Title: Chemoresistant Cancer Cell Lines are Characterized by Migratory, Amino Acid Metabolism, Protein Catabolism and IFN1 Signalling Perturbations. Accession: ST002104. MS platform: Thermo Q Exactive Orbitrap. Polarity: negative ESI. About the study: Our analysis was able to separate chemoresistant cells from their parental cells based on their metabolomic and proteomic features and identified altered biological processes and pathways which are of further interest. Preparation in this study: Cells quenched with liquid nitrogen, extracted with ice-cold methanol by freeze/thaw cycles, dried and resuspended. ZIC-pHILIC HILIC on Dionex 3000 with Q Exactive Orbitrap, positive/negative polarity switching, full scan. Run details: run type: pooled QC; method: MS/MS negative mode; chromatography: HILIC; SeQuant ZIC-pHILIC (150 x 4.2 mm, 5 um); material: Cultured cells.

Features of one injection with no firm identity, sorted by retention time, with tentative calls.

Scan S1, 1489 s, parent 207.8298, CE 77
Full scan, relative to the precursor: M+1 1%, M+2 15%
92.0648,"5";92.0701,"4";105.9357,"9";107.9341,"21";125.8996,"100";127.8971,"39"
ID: Reads as inorganic or metal-containing ion.

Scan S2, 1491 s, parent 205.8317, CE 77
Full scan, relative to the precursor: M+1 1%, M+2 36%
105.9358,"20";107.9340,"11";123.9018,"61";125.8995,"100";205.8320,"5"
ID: Reads as inorganic or metal-containing ion.

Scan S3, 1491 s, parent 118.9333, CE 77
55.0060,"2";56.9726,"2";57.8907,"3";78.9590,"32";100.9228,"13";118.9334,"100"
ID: Reads as inorganic or metal-containing ion.

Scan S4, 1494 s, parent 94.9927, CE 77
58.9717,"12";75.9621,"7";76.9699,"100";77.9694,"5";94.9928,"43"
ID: Reads as inorganic or metal-containing ion. The spectrum may be mixed.

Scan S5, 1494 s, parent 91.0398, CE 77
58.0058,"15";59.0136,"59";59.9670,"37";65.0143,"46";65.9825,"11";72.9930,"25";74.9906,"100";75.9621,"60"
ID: Losses from the precursor: CH4O to 59.0136. Ion formula probably C3H7O3-. The spectrum may be mixed.

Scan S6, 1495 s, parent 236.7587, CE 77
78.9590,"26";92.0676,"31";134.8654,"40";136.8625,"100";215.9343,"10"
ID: Reads as inorganic or metal-containing ion.

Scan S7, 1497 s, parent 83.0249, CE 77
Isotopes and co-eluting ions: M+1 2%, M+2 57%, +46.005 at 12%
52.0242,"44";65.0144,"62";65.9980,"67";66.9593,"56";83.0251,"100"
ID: Losses from the precursor: NH3 to 65.9980, H2O to 65.0144. Ion C3H3N2O-, likely [M-H]- of C3H4N2O; structure open.
Candidates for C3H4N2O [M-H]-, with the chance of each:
- Cyanoacetamide, N#CCC(N)=O, p=0.34
- 1,3-Dihydroimidazol-2-one, O=c1[nH]cc[nH]1, p=0.03
- not listed, p=0.63

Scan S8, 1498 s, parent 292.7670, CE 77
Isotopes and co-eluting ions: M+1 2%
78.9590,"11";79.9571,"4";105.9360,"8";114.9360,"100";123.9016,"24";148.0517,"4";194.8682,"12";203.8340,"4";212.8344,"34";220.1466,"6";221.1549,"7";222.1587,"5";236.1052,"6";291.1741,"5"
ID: Reads as inorganic or metal-containing ion.

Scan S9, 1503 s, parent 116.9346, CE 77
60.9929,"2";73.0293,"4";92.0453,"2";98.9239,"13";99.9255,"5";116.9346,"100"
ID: Reads as inorganic or metal-containing ion. The spectrum may be mixed.

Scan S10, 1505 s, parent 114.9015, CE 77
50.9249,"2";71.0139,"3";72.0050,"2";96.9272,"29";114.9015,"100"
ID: Reads as inorganic or metal-containing ion. The spectrum may be mixed.

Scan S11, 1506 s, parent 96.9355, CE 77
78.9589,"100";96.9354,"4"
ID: Reads as inorganic or metal-containing ion. The spectrum may be mixed.

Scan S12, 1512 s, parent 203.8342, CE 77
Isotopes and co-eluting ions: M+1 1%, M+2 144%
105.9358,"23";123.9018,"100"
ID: Reads as inorganic or metal-containing ion.

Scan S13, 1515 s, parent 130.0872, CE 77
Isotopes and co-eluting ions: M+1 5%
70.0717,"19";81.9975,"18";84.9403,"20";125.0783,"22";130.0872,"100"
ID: Ion formula C6H12NO2-; adduct and structure open.

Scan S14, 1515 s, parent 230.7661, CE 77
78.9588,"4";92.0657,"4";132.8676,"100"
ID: Reads as inorganic or metal-containing ion.

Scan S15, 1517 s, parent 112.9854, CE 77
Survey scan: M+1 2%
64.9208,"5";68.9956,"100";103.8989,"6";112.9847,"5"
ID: Losses from the precursor: CO2 to 68.9956. [M-H]- of C2HF3O2; best candidate, uncertain: Trifluoroacetic acid, O=C(O)C(F)(F)F.
Candidates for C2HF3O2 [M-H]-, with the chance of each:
- Trifluoroacetic acid, O=C(O)C(F)(F)F, p=0.60
- 2,2-difluoro-2-hydroxyacetyl fluoride, O=C(F)C(O)(F)F, p=0.07
- 3,3,4-trifluorodioxetane, FC1OOC1(F)F, p=0.04
- not listed, p=0.29

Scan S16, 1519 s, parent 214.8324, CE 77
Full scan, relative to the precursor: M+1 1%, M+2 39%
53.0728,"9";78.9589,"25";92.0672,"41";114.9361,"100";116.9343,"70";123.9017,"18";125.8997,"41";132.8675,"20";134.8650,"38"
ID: Reads as inorganic or metal-containing ion.

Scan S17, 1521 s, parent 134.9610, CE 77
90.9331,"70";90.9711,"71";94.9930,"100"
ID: Reads as inorganic or metal-containing ion. The spectrum may be mixed.

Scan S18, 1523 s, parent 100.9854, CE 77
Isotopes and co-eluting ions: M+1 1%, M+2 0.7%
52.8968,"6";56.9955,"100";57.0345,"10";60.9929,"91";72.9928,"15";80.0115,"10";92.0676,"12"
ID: Losses from the precursor: CO2 to 56.9955. No formula scored well. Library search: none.

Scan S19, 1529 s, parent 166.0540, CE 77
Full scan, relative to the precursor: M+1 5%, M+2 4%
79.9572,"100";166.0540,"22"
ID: Ion C5H12NO3S-, likely [M-H]- of C5H13NO3S; structure open. Likely class: Organic sulfonic acids and derivatives.
